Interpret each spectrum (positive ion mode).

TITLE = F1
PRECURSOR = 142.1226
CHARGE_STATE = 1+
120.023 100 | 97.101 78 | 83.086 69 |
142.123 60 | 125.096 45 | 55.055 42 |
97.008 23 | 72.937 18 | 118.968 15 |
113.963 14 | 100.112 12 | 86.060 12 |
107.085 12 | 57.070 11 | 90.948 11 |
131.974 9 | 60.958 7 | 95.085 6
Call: Ion formula C8H16NO+; adduct and structure open. Elutes at 2.6 min.
Assigned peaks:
- 55.055: C4H7+ (loss of C4H9NO)
- 57.070: C4H9+ (loss of C4H7NO)
- 83.086: C6H11+ (loss of C2H5NO)
- 86.060: C4H8NO+ (loss of C4H8)
- 95.085: C7H11+ (loss of CH5NO)
- 97.101: C7H13+ (loss of CH3NO)
- 100.112: C6H14N+ (loss of C2H2O)
- 107.085: C8H11+ (loss of H2O + NH3)
- 125.096: C8H13O+ (loss of NH3)
- 142.123: C8H16NO+ precursor

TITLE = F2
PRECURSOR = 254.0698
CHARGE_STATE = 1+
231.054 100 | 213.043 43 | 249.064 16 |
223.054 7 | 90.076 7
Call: Reads as metal adduct ion. Elutes at 2.7 min.

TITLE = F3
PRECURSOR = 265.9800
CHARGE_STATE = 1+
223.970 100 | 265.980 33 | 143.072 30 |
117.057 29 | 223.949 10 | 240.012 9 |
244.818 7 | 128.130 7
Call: C11H9BrNO2+; most likely C11H8BrNO2 as [M+H]+. No structure assigned. Elutes at 2.7 min.
Assigned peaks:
- 117.057: C8H7N+•
- 143.072: C10H9N+•
- 223.970: C9H7BrNO+ (loss of C2H2O)
- 265.980: C11H9BrNO2+ precursor

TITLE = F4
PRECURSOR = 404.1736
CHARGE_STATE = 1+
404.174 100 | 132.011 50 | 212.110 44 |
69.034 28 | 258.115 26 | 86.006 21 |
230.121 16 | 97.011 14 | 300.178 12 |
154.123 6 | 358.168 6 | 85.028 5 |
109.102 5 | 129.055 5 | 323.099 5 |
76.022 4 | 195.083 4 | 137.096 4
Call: Mass differences fit CH2O2 to 358.168, C6H10O4 to 258.115. Tentative formulas, best first: C18H30NO7S+, score 0.55. Top candidate: [M+H]+ of C18H29NO7S. Assuming C18H30NO7S+: fragment formulas: 358.168 C17H28NO5S+, 258.115 C12H20NO3S+, 230.121 C11H20NO2S+, 212.110 C11H18NOS+, 195.083 C11H15OS+, 154.123 C9H16NO+, 137.096 C9H13O+, 132.011 C4H6NO2S+, 129.055 C6H9O3+, 109.102 C8H13+, 97.011 C5H5S+, 86.006 C3H4NS+, 85.028 C4H5O2+, 76.022 C2H6NS+, 69.034 C4H5O+. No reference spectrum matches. Elutes at 3.1 min.

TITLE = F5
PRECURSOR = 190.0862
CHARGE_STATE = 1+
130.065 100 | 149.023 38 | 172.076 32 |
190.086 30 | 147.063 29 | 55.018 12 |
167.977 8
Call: [M+H]+ of C11H11NO2; best candidate, uncertain: Indole-3-propionic acid, O=C(O)CCc1c[nH]c2ccccc12. Elutes at 3.8 min.
Chance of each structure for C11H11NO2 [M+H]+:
- Indole-3-propionic acid, O=C(O)CCc1c[nH]c2ccccc12: 55%
- other: 45%
Assigned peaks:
- 55.018: C3H3O+
- 130.065: C9H8N+ (loss of C2H4O2)
- 172.076: C11H10NO+ (loss of H2O)
- 190.086: C11H12NO2+ precursor

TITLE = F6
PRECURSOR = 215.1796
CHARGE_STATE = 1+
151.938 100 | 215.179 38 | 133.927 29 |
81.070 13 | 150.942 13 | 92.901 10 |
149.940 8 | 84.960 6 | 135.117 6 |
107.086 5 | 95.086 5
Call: Small ions: 107.086 C8H11+, 95.086 C7H11+, 81.070 C6H9+. No confident formula. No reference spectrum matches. Elutes at 4.9 min.

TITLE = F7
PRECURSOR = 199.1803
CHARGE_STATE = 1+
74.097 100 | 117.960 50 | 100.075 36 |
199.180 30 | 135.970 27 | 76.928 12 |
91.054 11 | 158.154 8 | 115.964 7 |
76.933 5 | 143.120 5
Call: C11H23N2O+; most likely C11H22N2O as [M+H]+. No structure assigned. Elutes at 5.0 min.
Chance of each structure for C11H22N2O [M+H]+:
- 3-cyclohexyl-1,1-diethylurea, CCN(CC)C(=O)NC1CCCCC1: 30%
- other: 70%
Assigned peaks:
- 74.097: C4H12N+
- 91.054: C7H7+
- 100.075: C5H10NO+ (loss of C6H13N)
- 158.154: C9H20NO+ (loss of C2H3N)
- 199.180: C11H23N2O+ precursor

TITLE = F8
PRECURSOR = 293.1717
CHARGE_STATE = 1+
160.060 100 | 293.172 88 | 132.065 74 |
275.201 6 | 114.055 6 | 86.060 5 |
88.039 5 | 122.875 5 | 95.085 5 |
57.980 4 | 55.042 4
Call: Small ions: 160.060 C6H10NO4+, 132.065 C5H10NO3+, 114.055 C5H8NO2+, 88.039 C3H6NO2+, 86.060 C4H8NO+. No confident formula. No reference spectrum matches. Elutes at 5.3 min.

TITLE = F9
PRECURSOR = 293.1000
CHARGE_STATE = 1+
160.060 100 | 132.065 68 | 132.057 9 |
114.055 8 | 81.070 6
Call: Small ions: 160.060 C6H10NO4+, 132.065 C5H10NO3+, 114.055 C5H8NO2+, 81.070 C6H9+. No confident formula. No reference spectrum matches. Elutes at 5.5 min.

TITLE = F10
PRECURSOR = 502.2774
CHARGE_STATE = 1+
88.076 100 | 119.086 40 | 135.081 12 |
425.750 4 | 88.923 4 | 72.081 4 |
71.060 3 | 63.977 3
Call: Small ions: 135.081 C9H11O+, 119.086 C9H11+, 88.076 C4H10NO+. No confident formula. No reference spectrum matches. Elutes at 5.6 min.

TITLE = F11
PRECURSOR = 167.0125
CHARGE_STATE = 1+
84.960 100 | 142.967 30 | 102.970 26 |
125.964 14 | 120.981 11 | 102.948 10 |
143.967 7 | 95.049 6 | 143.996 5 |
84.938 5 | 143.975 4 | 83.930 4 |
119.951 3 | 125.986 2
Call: Reads as inorganic or metal-containing ion. Elutes at 5.6 min.

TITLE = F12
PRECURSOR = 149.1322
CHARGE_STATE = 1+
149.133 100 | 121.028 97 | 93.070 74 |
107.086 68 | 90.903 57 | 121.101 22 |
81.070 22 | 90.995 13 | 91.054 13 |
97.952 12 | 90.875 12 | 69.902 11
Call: Ion formula C11H17+; adduct and structure open. Elutes at 5.6 min.

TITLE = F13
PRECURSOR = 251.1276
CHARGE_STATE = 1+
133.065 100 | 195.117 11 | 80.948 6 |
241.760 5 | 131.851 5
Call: C14H19O4+; most likely C14H18O4 as [M+H]+. No structure assigned. Elutes at 6.3 min.
Chance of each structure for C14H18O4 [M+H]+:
- Cinoxate, CCOCCOC(=O)C=Cc1ccc(OC)cc1: 27%
- other: 73%
Assigned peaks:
- 133.065: C9H9O+

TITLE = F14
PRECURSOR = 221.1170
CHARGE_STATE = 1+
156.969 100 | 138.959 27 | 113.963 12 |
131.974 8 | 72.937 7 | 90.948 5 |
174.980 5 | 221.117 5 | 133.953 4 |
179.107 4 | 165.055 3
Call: C13H17O3+; most likely C13H16O3 as [M+H]+. No structure assigned. Much of the strong signal is not assigned to this ion. Elutes at 6.5 min.

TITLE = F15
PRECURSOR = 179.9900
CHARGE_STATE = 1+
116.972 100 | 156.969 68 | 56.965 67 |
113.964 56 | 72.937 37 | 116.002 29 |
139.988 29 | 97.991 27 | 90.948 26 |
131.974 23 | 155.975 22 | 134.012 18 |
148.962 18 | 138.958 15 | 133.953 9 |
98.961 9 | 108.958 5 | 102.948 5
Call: Reads as inorganic or metal-containing ion. Elutes at 6.8 min.

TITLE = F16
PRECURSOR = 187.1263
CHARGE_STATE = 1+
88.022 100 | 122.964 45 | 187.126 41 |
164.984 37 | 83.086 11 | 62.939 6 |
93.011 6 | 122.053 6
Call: C9H19N2S+; most likely C9H18N2S as [M+H]+. No structure assigned. This scan alone may not settle the call. Elutes at 7.8 min.
Chance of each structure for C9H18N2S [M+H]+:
- 3-cyclohexyl-1,1-dimethylthiourea, CN(C)C(=S)NC1CCCCC1: 44%
- other: 56%
Assigned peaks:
- 83.086: C6H11+
- 88.022: C3H6NS+ (loss of C6H13N)
- 187.126: C9H19N2S+ precursor

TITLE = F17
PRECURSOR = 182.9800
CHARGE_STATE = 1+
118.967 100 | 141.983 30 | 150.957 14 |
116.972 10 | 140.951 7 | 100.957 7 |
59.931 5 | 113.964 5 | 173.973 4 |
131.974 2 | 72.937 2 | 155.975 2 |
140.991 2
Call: Reads as inorganic or metal-containing ion. Elutes at 8.1 min.

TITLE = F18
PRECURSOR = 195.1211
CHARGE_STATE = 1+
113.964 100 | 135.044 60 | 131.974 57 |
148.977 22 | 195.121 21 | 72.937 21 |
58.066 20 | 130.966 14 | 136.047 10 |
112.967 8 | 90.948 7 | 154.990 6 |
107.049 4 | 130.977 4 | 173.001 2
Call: Tentative composition C11H16NO2+. The selected precursor is its M+1 isotope peak. Elutes at 8.8 min.

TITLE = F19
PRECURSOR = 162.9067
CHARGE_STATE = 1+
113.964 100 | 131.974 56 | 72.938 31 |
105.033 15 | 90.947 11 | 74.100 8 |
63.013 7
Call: Reads as inorganic or metal-containing ion. Elutes at 9.1 min.

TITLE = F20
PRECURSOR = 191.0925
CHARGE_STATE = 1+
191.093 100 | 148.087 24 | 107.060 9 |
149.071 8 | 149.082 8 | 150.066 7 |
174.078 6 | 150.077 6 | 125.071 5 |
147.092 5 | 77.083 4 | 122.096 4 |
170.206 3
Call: C9H11N4O+; most likely C9H10N4O as [M+H]+. No structure assigned. Elutes at 11.7 min.
Assigned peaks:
- 107.060: C6H7N2+ (loss of C3H4N2O)
- 125.071: C6H9N2O+ (loss of C3H2N2)
- 148.087: C8H10N3+ (loss of HNCO)
- 149.071: C8H9N2O+ (loss of CH2N2)
- 149.082: C7H9N4+ (loss of C2H2O)
- 150.066: C7H8N3O+ (loss of C2H3N)
- 191.093: C9H11N4O+ precursor

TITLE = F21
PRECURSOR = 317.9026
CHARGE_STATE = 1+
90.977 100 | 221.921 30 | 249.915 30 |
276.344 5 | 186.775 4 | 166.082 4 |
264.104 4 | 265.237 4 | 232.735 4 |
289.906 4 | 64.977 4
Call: Reads as inorganic or metal-containing ion. Elutes at 11.8 min.

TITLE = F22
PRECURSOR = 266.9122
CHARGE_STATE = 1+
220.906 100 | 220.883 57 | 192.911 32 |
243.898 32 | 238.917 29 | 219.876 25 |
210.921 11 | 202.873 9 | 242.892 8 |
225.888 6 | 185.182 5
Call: Mass differences fit CO to 238.917, CH2O2 to 220.906. No confident formula. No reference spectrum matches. Elutes at 12.0 min.

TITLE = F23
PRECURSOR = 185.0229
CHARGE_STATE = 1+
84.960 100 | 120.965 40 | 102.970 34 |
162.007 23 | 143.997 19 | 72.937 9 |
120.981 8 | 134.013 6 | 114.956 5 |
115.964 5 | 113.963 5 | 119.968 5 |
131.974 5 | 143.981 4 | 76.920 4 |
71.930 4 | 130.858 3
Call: Reads as calcium adduct ion (CaC5H9N2O3+). Elutes at 12.2 min.

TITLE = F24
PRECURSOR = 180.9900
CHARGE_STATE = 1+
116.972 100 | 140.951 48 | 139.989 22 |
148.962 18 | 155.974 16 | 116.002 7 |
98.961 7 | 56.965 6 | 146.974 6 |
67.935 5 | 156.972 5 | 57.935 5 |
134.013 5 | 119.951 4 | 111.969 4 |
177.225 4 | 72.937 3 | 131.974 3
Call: Reads as inorganic or metal-containing ion. Elutes at 12.3 min.

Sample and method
Source: Rattus norvegicus
MS platform: Q Exactive
Preparation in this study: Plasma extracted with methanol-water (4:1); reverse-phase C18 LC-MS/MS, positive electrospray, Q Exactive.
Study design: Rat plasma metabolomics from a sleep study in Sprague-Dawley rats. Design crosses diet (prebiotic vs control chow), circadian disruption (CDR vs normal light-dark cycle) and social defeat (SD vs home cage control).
Material: blood plasma
Extract: methanol-water (4:1)
Method: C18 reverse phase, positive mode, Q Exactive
Time: day 60
Strain: Sprague-Dawley
Latitude and longitude as deposited: 40.10 N, 102.50 W
Treatment: prebiotic diet
Light cycle: circadian disruption
Project: ONR Primary - Rat - plasma
